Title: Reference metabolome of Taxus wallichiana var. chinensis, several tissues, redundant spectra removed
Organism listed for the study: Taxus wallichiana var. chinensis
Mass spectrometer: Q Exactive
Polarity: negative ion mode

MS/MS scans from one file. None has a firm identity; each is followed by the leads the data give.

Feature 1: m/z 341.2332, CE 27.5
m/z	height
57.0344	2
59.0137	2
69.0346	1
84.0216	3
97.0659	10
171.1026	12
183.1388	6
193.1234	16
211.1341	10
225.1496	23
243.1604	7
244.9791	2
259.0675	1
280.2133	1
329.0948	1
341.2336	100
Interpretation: A weak lead: FA 18:2;O3 methyl ester, C19H34O5, [M-H]-. (p = 0.56).
Fragment ions: m/z 341.2336 precursor; m/z 243.1604 C13H23O4-; m/z 225.1496 C13H21O3-; m/z 211.1341 C12H19O3-; m/z 193.1234 C12H17O2-; m/z 183.1388 C11H19O2-; m/z 171.1026 C9H15O3-; m/z 97.0659 C6H9O-; m/z 69.0346 C4H5O-; m/z 59.0137 C2H3O2-; m/z 57.0344 C3H5O-

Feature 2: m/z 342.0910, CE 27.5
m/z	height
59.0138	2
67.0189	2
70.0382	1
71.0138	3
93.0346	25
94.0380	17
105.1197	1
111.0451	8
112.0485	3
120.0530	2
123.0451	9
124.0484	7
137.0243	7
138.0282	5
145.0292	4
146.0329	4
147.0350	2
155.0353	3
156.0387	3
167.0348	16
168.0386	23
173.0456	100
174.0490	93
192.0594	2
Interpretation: Small ions: 173.0456 C7H9O5-, 137.0243 C7H5O3-, 123.0451 C7H7O2-, 111.0451 C6H7O2-, 93.0346 C6H5O-. Possible markers: 93.0346 (phenolate).

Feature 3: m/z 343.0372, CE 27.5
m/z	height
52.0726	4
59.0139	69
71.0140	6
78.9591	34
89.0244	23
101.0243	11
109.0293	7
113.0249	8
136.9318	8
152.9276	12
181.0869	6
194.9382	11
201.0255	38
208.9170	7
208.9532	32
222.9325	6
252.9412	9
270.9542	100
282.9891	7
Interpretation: Small ions: 113.0249 C5H5O3-, 109.0293 C6H5O2-, 101.0243 C4H5O3-, 89.0244 C3H5O3-, 71.0140 C3H3O2-, 59.0139 C2H3O2-. Possible markers: 89.0244 (lactate).

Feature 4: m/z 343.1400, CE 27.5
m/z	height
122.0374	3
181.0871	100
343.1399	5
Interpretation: Ion C16H23O8-, likely [M-H]- of C16H24O8; structure open. (p = 0.95).
Fragment ions: m/z 343.1399 precursor; m/z 181.0871 C10H13O3-

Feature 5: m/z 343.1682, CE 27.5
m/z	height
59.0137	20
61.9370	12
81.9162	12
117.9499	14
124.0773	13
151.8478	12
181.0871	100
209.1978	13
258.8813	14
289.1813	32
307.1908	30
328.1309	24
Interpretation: Ion C18H28ClO4-, likely [M-H]- of C18H29ClO4; structure open. (p = 0.71).
Fragment ions: m/z 307.1908 C18H27O4-; m/z 289.1813 C18H25O3-; m/z 181.0871 C10H13O3-; m/z 59.0137 C2H3O2-

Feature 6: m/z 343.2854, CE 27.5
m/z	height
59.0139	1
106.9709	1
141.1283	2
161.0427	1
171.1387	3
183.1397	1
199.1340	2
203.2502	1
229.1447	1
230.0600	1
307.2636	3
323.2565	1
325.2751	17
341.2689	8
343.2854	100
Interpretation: Ion C20H39O4-, likely [M-H]- of C20H40O4; structure open. (p = 0.99).
Fragment ions: m/z 343.2854 precursor; m/z 325.2751 C20H37O3-; m/z 307.2636 C20H35O2-; m/z 229.1447 C12H21O4-; m/z 199.1340 C11H19O3-; m/z 183.1397 C11H19O2-; m/z 171.1387 C10H19O2-; m/z 141.1283 C9H17O-; m/z 59.0139 C2H3O2-
Ranked candidates for C20H40O4 [M-H]-: 11,12-dihydroxy arachidic acid, CCCCCCCCC(O)C(O)CCCCCCCCCC(=O)O, p=30%; 11,14-dihydroxyicosanoic acid, CCCCCCC(O)CCC(O)CCCCCCCCCC(=O)O, p=5%; none of these, p=65%

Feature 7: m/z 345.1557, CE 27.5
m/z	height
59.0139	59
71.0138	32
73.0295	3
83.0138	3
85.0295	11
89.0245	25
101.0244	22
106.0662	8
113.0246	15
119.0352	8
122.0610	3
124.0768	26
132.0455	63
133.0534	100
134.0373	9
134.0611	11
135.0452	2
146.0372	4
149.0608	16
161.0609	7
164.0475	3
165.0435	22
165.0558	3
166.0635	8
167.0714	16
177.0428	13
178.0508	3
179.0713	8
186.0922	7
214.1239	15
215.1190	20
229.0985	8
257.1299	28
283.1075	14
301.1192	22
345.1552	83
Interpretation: Ion C16H25O8-, likely [M-H]- of C16H26O8; structure open.

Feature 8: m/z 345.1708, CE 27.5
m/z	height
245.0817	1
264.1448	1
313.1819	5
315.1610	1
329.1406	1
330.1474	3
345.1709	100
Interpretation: The ion is C20H25O5-.

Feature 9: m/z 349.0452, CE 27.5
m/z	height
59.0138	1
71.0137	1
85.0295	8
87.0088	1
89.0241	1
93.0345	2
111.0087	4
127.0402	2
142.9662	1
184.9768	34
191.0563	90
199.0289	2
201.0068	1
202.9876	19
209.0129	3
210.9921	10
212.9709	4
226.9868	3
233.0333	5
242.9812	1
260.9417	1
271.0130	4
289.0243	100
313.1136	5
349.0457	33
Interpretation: Precursor loses C2H4O2 to 289.0243, C6H10O4 to 202.9876. Small ions: 85.0295 C4H5O2-.

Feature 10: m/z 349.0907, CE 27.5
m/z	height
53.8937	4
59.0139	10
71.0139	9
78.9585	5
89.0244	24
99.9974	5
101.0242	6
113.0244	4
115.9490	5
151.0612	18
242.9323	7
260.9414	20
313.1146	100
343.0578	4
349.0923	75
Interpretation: Ion C11H22ClO10-, likely [M+Cl]- of C11H22O10; structure open. (p = 0.83).
Fragment ions: m/z 349.0923 precursor; m/z 313.1146 C11H21O10-; m/z 151.0612 C5H11O5-; m/z 113.0244 C5H5O3-; m/z 101.0242 C4H5O3-; m/z 89.0244 C3H5O3-; m/z 78.9585 CClO2-; m/z 71.0139 C3H3O2-; m/z 59.0139 C2H3O2-
Ranked candidates for C11H22O10 [M+Cl]-: OCC(O)C(O)C(O)COC1OC(CO)C(O)C(O)C1O, p=8%; OCC(O)C(O)C(CO)OC1OC(C(O)CO)C(O)C1O, p=3%; none of these, p=89%

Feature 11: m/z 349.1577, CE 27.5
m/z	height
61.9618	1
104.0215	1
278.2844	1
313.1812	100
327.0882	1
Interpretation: Ion C20H26ClO3-, likely [M-H]- of C20H27ClO3; structure open. (p = 0.72).
Fragment ions: m/z 313.1812 C20H25O3-

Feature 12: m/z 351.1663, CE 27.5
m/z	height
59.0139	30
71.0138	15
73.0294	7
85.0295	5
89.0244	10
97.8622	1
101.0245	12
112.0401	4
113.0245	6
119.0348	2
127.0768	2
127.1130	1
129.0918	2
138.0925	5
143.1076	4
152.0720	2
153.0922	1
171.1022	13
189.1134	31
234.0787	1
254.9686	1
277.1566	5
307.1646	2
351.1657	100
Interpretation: Ion C15H27O9-, likely [M-H]- of C15H28O9; structure open. (p = 0.89).
Fragment ions: m/z 351.1657 precursor; m/z 189.1134 C9H17O4-; m/z 171.1022 C9H15O3-; m/z 143.1076 C8H15O2-; m/z 129.0918 C7H13O2-; m/z 127.1130 C8H15O-; m/z 127.0768 C7H11O2-; m/z 119.0348 C4H7O4-; m/z 113.0245 C5H5O3-; m/z 101.0245 C4H5O3-; m/z 89.0244 C3H5O3-; m/z 85.0295 C4H5O2-; m/z 73.0294 C3H5O2-; m/z 71.0138 C3H3O2-; m/z 59.0139 C2H3O2-
Ranked candidates for C15H28O9 [M-H]-: CC(C)C1OC(C)C(OC2OC(CO)C(O)C(O)C2O)C(O)C1O, p=17%; CC(C)C1CC(OC2OC(CO)C(O)C(O)C2O)C(O)C(CO)O1, p=15%; CC(C)C1CC(O)C(OC2OC(CO)C(O)C(O)C2O)C(CO)O1, p=15%; CC1C(O)C(OC2C(CO)OC(O)C(O)C2O)OC(CO)C1(C)C, p=7%; none of these, p=46%

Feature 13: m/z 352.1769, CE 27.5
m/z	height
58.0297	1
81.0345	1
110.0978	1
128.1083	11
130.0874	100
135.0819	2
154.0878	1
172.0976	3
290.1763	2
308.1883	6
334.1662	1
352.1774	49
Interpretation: Tentatively CCC(C)C(NC(=O)CC1CCC(=O)C1CC=CCC(=O)O)C(=O)O or a related isomer (C18H27NO6, [M-H]-). Likely class: Carboxylic acids and derivatives. (p = 0.51).
Fragment ions: m/z 352.1774 precursor; m/z 130.0874 C6H12NO2-; m/z 128.1083 C7H14NO-
Ranked candidates for C18H27NO6 [M-H]-: CCC(C)C(NC(=O)CC1CCC(=O)C1CC=CCC(=O)O)C(=O)O, p=37%; none of these, p=63%

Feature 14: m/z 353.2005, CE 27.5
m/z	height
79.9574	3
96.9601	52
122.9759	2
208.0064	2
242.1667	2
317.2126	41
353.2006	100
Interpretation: Ion formula probably C16H33O6S-. (p = 0.63).
Fragment ions: m/z 353.2006 precursor; m/z 122.9759 C2H3O4S-; m/z 96.9601 HO4S-
Ranked candidates: sodium-tetradecyl-sulfate, CCCCC(CC)CCC(CC(C)C)OS(=O)(=O)O as [M+CH3COO]-, p=13%; 1,1-diethoxydodecyl hydrogen sulfate, CCCCCCCCCCCC(OCC)(OCC)OS(=O)(=O)O as [M-H]-, p=3%; none of these, p=84%

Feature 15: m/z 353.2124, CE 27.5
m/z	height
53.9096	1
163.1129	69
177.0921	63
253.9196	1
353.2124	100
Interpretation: Ion C23H29O3-, likely [M-H]- of C23H30O3; structure open. (p = 0.88).
Fragment ions: m/z 353.2124 precursor; m/z 177.0921 C11H13O2-; m/z 163.1129 C11H15O-
Ranked candidates for C23H30O3 [M-H]-: Cc1cc(C(C)(C)C)cc(Cc2cc(C(C)(C)C)cc(C=O)c2O)c1O, p=28%; none of these, p=72%

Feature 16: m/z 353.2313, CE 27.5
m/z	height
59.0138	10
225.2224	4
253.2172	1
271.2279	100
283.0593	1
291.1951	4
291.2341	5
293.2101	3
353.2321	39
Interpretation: Ion formula probably C20H33O5-. (p = 0.74).
Fragment ions: m/z 353.2321 precursor; m/z 291.2341 C19H31O2-; m/z 271.2279 C16H31O3-; m/z 59.0138 C2H3O2-
